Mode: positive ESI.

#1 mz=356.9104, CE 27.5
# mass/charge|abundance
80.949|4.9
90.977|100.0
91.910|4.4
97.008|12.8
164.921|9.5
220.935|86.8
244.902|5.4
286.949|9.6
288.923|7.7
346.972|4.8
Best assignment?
Likely inorganic or metal-containing ion. A better scan would help confirm this. RT = 34.1 min

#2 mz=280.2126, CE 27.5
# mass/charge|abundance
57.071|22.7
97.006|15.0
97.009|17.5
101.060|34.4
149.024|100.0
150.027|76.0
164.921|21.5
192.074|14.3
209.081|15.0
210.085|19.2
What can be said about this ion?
Best ion formula, uncertain: C13H30NO5+. The spectrum may be mixed. RT = 34.1 min

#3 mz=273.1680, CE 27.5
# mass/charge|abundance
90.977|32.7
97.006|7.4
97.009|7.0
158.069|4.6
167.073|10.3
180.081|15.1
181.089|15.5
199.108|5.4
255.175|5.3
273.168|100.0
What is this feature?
Composition C12H26NaO5+; not identified further. This ion alone may not settle the call. The spectrum may be mixed. RT = 34.3 min

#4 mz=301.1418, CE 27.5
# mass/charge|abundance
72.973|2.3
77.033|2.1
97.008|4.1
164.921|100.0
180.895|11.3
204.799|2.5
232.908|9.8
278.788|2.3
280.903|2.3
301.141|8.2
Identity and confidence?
Composition C16H22NaO4+; not identified further. This ion alone may not settle the call. Some main peaks are unassigned, so the spectrum may be mixed. The spectrum may be mixed. RT = 34.1 min

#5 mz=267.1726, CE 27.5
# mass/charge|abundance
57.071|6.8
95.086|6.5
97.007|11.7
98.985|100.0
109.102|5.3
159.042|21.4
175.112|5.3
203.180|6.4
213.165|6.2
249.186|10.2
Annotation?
[M+H]+ of C12H27O4P; best candidate, uncertain: Tributyl phosphate, CCCCOP(=O)(OCCCC)OCCCC. The spectrum may be mixed. RT = 34.3 min.
Structure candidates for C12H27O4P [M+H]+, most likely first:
- Tributyl phosphate, CCCCOP(=O)(OCCCC)OCCCC, p=0.57
- Triisobutyl phosphate, CC(C)COP(=O)(OCC(C)C)OCC(C)C, p=0.05
- something else, p=0.38
Peak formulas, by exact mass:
- 109.102 C8H13+ loss of C4H15O4P
- 98.985 H4O4P+ loss of C12H24
- 95.086 C7H11+ loss of C5H17O4P
- 57.071 C4H9+

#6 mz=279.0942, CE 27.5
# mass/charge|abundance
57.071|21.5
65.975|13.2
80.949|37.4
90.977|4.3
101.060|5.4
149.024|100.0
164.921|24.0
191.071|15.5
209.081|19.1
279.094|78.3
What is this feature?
Best ion formula, uncertain: C18H16OP+. Some main peaks are unassigned, so the spectrum may be mixed. The spectrum may be mixed. RT = 34.1 min

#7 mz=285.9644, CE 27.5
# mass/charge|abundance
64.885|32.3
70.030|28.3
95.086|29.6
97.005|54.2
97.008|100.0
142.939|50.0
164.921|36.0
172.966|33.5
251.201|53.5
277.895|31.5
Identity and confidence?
Likely inorganic or metal-containing ion. A better scan would help confirm this. The spectrum may be mixed. RT = 34.3 min

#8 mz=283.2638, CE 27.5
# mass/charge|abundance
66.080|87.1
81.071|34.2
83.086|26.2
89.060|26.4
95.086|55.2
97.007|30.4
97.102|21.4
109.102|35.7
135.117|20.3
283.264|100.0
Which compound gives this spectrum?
C18H35O2+; most likely C18H34O2 as [M+H]+. No structure assigned. A better scan would help confirm this. RT = 34.2 min.
Peak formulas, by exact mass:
- 283.264 precursor
- 135.117 C10H15+ loss of C8H20O2
- 109.102 C8H13+ loss of C10H22O2
- 97.102 C7H13+ loss of C11H22O2
- 95.086 C7H11+ loss of C11H24O2
- 83.086 C6H11+
- 81.071 C6H9+

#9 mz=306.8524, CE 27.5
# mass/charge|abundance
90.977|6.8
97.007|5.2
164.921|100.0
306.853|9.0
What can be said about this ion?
Likely inorganic or metal-containing ion. RT = 34.3 min

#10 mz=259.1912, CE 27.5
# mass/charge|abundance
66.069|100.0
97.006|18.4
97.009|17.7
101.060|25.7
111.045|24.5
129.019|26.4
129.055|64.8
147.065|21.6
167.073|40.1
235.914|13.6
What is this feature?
Best ion formula, uncertain: C14H27O4+. The spectrum may be mixed. RT = 34.2 min

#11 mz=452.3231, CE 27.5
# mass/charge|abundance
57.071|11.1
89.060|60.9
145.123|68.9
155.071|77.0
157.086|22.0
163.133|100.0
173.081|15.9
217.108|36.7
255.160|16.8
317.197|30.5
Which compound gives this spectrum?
[M+NH4]+ of C22H42O8; best candidate, uncertain: Bis[2-(2-butoxyethoxy)ethyl] hexandioate, CCCCOCCOCCOC(=O)CCCCC(=O)OCCOCCOCCCC. RT = 34.1 min.
Structure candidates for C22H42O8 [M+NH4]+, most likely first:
- Bis[2-(2-butoxyethoxy)ethyl] hexandioate, CCCCOCCOCCOC(=O)CCCCC(=O)OCCOCCOCCCC, p=0.69
- something else, p=0.31
Peak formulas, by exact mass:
- 217.108 C10H17O5+
- 173.081 C8H13O4+
- 163.133 C8H19O3+
- 157.086 C8H13O3+
- 155.071 C8H11O3+
- 145.123 C8H17O2+
- 89.060 C4H9O2+
- 57.071 C4H9+

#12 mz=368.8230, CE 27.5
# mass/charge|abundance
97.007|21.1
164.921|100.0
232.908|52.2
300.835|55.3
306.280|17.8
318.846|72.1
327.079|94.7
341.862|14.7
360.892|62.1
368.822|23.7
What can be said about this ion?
Likely inorganic or metal-containing ion. RT = 34.3 min

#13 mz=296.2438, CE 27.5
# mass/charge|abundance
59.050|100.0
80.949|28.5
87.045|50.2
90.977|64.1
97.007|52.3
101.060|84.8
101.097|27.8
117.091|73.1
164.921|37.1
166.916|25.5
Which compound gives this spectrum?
Best ion formula, uncertain: C14H34NO5+. The call may need more than this one scan. The spectrum may be mixed. RT = 34.3 min.
Structure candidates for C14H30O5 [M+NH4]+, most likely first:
- 1-[2-[2-[2-(2-ethoxyethoxy)ethoxy]ethoxy]ethoxy]butane, CCCCOCCOCCOCCOCCOCC, p=0.35
- something else, p=0.65
Peak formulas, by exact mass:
- 117.091 C6H13O2+ loss of C8H21NO3
- 101.097 C6H13O+ loss of C8H21NO4
- 101.060 C5H9O2+ loss of C9H25NO3
- 87.045 C4H7O2+
- 59.050 C3H7O+

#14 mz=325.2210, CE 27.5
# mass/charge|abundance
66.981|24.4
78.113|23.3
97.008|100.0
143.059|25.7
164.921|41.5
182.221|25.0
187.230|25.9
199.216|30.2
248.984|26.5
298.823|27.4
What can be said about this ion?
Best ion formula, uncertain: C18H30NO4+. What was isolated is the M+1 isotope of that ion. RT = 34.2 min

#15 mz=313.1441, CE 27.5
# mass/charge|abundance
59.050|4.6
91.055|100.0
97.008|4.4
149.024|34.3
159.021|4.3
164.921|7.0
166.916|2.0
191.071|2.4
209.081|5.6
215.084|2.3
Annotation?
[M+H]+ of C19H20O4; probably Benzyl butyl phthalate, CCCCOC(=O)c1ccccc1C(=O)OCc1ccccc1 or a near isomer. RT = 34.4 min.
Structure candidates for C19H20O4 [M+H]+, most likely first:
- Benzyl butyl phthalate, CCCCOC(=O)c1ccccc1C(=O)OCc1ccccc1, p=0.82
- something else, p=0.18
Peak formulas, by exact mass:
- 209.081 C11H13O4+ loss of C8H8
- 149.024 C8H5O3+ loss of C11H16O
- 91.055 C7H7+
- 59.050 C3H7O+

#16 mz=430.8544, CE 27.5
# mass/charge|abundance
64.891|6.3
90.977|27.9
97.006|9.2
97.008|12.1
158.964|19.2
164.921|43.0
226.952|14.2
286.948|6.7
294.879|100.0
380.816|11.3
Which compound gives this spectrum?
Likely inorganic or metal-containing ion. The spectrum may be mixed. RT = 34.4 min

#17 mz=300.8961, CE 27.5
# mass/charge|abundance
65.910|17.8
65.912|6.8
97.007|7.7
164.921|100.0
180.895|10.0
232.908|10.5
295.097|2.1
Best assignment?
Likely inorganic or metal-containing ion. The spectrum may be mixed. RT = 34.3 min

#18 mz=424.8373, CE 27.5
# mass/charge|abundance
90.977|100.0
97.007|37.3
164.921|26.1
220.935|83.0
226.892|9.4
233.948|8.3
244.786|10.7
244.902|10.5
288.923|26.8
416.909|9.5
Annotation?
Likely inorganic or metal-containing ion. The spectrum may be mixed. RT = 34.3 min

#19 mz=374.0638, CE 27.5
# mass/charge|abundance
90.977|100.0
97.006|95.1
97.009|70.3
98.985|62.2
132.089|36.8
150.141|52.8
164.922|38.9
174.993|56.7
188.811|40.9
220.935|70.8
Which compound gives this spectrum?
Likely inorganic or metal-containing ion. A better scan would help confirm this. RT = 34.4 min

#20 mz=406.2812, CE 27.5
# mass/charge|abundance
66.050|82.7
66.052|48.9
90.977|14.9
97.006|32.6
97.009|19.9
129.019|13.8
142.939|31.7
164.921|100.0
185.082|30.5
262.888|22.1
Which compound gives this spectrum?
Best ion formula, uncertain: C20H40NO7+. The call may need more than this one scan. Some main peaks are unassigned, so the spectrum may be mixed. RT = 34.2 min

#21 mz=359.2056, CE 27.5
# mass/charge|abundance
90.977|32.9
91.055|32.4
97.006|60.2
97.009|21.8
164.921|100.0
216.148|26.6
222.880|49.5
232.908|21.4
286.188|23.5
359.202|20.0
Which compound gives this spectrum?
Best ion formula, uncertain: C21H28NO4+. What was isolated is the M+1 isotope of that ion. RT = 34.2 min

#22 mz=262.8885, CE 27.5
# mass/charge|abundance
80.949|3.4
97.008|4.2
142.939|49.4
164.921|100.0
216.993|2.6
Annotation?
Likely inorganic or metal-containing ion. RT = 34.4 min

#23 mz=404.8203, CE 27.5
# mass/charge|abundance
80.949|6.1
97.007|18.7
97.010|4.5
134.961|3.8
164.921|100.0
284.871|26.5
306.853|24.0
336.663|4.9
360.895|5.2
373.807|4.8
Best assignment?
Likely inorganic or metal-containing ion. RT = 34.1 min

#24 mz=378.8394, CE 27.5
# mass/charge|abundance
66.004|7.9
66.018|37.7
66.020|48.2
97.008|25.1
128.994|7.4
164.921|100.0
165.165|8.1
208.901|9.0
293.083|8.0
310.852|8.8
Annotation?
Likely inorganic or metal-containing ion. A better scan would help confirm this. RT = 34.3 min

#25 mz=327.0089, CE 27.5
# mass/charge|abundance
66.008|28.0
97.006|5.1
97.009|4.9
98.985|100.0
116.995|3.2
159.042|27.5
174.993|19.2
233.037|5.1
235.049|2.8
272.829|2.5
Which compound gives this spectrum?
Best ion formula, uncertain: C9H19Cl3O4P+. RT = 34.2 min

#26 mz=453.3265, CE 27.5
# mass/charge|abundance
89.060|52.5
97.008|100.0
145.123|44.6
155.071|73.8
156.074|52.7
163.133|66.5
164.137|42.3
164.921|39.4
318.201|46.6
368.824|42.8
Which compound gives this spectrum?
Composition C22H46NO8+; not identified further. What was isolated is the M+1 isotope of that ion. RT = 34.4 min

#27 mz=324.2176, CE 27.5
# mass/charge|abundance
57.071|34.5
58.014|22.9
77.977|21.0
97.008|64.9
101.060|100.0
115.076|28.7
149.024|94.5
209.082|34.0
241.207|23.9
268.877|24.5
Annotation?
[M+NH4]+ of C18H26O4; probably Dipentyl phthalate, CCCCCOC(=O)c1ccccc1C(=O)OCCCCC or a near isomer. Class: Benzene and substituted derivatives. RT = 34.3 min.
Structure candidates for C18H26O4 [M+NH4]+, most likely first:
- Dipentyl phthalate, CCCCCOC(=O)c1ccccc1C(=O)OCCCCC, p=0.31
- Diisopentyl phthalate, CC(C)CCOC(=O)c1ccccc1C(=O)OCCC(C)C, p=0.04
- CC(C)CCCOC(=O)c1ccccc1C(=O)OCC(C)C, p=0.04
- something else, p=0.61
Peak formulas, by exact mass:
- 209.082 C11H13O4+ loss of C7H17N
- 149.024 C8H5O3+ loss of C10H25NO
- 115.076 C6H11O2+
- 101.060 C5H9O2+
- 57.071 C4H9+

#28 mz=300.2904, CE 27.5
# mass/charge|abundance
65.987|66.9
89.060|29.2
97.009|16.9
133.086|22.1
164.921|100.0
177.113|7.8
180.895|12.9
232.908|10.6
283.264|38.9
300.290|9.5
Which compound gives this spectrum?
Best ion formula, uncertain: C18H38NO2+. Some main peaks are unassigned, so the spectrum may be mixed. The spectrum may be mixed. RT = 34.3 min

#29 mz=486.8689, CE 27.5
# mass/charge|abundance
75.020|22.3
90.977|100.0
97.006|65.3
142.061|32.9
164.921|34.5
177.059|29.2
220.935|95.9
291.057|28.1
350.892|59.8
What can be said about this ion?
Likely inorganic or metal-containing ion. RT = 34.4 min

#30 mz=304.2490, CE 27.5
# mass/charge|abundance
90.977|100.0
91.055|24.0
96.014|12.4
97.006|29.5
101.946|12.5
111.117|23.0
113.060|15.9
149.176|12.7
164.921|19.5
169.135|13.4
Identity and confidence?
Small ions: 111.117 C8H15+, 91.055 C7H7+. Possible markers: 91.055 (benzyl or tropylium). The spectrum may be mixed. RT = 34.3 min

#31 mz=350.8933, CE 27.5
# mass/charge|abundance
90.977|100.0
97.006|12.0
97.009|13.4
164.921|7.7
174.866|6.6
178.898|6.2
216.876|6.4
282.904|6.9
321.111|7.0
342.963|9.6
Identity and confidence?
Likely inorganic or metal-containing ion. A better scan would help confirm this. RT = 34.4 min

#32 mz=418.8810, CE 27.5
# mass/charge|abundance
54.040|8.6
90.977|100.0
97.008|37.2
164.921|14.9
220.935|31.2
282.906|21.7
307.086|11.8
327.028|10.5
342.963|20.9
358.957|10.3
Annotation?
Likely inorganic or metal-containing ion. RT = 34.4 min

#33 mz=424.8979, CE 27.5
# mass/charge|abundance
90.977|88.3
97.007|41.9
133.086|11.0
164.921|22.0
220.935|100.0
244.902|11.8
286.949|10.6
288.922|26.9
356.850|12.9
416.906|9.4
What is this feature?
Likely inorganic or metal-containing ion. A better scan would help confirm this. RT = 34.2 min

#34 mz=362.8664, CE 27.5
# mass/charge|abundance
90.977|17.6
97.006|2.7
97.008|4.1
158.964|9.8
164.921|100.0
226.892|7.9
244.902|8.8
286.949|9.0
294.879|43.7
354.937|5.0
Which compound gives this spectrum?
Likely inorganic or metal-containing ion. RT = 34.3 min

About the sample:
Sample origin: Homo sapiens
Mass spectrometer: Thermo Q Exactive Orbitrap
Study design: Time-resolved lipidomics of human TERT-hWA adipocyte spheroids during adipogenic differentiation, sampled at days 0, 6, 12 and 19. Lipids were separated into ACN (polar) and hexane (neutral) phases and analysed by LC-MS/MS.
Material: Adipocyte spheroids
Treatment: adipogenic differentiation cocktail
Time: day 6
Method: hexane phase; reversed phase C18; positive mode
Strain: TERT-hWA
Extract: hexane phase
Project: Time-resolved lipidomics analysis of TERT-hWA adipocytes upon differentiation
